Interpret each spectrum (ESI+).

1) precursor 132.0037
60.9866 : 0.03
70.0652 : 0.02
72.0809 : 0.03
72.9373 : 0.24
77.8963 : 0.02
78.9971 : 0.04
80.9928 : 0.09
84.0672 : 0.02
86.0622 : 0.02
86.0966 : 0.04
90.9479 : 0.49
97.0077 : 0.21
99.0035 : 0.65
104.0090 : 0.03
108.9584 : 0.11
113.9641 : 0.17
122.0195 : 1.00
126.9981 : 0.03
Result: Reads as inorganic or metal-containing ion. A better scan would help confirm this. Estimated probability 0.78. Eluted at 694 s.

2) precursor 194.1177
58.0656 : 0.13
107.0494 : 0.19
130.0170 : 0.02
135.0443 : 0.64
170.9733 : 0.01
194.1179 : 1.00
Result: Likely formula C11H16NO2 ([M]+, ion C11H16NO2+). Estimated probability 0.87. Eluted at 699 s.
Assigned peaks: m/z 58.0656 C3H8N+; m/z 107.0494 C7H7O+; m/z 135.0443 C8H7O2+; m/z 194.1179 C11H16NO2+ (precursor)
Candidates for C11H16NO2 [M]+, with the chance of each: 0.52 (4-carboxyphenyl)methyl-trimethylazanium, C[N+](C)(C)Cc1ccc(C(=O)O)cc1; 0.06 (3-carboxyphenyl)methyl-trimethylazanium, C[N+](C)(C)Cc1cccc(C(=O)O)c1; 0.42 other

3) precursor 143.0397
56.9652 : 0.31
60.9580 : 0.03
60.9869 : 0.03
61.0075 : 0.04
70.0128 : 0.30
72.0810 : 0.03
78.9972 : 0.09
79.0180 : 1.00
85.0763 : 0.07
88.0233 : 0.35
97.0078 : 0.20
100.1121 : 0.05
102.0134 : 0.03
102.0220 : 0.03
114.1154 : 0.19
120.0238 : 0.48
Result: No annotation. Eluted at 720 s.

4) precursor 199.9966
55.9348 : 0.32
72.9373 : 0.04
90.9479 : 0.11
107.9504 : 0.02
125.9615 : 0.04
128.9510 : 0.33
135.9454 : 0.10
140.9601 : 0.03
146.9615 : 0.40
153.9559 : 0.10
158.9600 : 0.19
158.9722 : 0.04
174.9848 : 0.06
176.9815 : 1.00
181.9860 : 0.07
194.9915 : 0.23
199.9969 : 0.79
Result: Reads as inorganic or metal-containing ion. Estimated probability 0.80. Eluted at 722 s.

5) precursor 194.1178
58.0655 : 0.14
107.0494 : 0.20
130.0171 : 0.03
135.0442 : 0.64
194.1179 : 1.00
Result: Likely formula C11H16NO2 ([M]+, ion C11H16NO2+). Estimated probability 0.87. Eluted at 723 s.
Assigned peaks: m/z 58.0655 C3H8N+; m/z 107.0494 C7H7O+; m/z 135.0442 C8H7O2+; m/z 194.1179 C11H16NO2+ (precursor)
Candidates for C11H16NO2 [M]+, with the chance of each: 0.52 (4-carboxyphenyl)methyl-trimethylazanium, C[N+](C)(C)Cc1ccc(C(=O)O)cc1; 0.06 (3-carboxyphenyl)methyl-trimethylazanium, C[N+](C)(C)Cc1cccc(C(=O)O)c1; 0.42 other

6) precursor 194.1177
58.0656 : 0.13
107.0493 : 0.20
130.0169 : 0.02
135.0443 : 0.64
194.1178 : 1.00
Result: Likely formula C11H16NO2 ([M]+, ion C11H16NO2+). Estimated probability 0.88. Eluted at 765 s.
Assigned peaks: m/z 58.0656 C3H8N+; m/z 107.0493 C7H7O+; m/z 135.0443 C8H7O2+; m/z 194.1178 C11H16NO2+ (precursor)
Candidates for C11H16NO2 [M]+, with the chance of each: 0.52 (4-carboxyphenyl)methyl-trimethylazanium, C[N+](C)(C)Cc1ccc(C(=O)O)cc1; 0.06 (3-carboxyphenyl)methyl-trimethylazanium, C[N+](C)(C)Cc1cccc(C(=O)O)c1; 0.42 other

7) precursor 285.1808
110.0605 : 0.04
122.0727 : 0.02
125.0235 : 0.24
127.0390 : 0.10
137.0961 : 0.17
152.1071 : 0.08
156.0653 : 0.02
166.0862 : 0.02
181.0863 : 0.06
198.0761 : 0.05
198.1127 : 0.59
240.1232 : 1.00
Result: Ion formula probably C14H25N2O4+. Estimated probability 0.70. Eluted at 780 s.
Assigned peaks: m/z 110.0605 C6H8NO+; m/z 125.0235 C6H5O3+; m/z 127.0390 C6H7O3+; m/z 137.0961 C9H13O+; m/z 152.1071 C9H14NO+; m/z 181.0863 C10H13O3+; m/z 198.0761 C9H12NO4+; m/z 198.1127 C10H16NO3+; m/z 240.1232 C12H18NO4+

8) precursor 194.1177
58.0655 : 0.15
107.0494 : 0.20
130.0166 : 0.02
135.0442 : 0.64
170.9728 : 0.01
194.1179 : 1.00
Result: Likely formula C11H16NO2 ([M]+, ion C11H16NO2+). Estimated probability 0.88. Eluted at 797 s.
Assigned peaks: m/z 58.0655 C3H8N+; m/z 107.0494 C7H7O+; m/z 135.0442 C8H7O2+; m/z 194.1179 C11H16NO2+ (precursor)
Candidates for C11H16NO2 [M]+, with the chance of each: 0.52 (4-carboxyphenyl)methyl-trimethylazanium, C[N+](C)(C)Cc1ccc(C(=O)O)cc1; 0.06 (3-carboxyphenyl)methyl-trimethylazanium, C[N+](C)(C)Cc1cccc(C(=O)O)c1; 0.42 other

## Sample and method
Source: Camellia sinensis
Acquired on: Thermo Q-Exactive Focus
Preparation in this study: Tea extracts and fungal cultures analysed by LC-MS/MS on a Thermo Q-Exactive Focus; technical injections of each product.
This injection: material: dark tea leaves
Study: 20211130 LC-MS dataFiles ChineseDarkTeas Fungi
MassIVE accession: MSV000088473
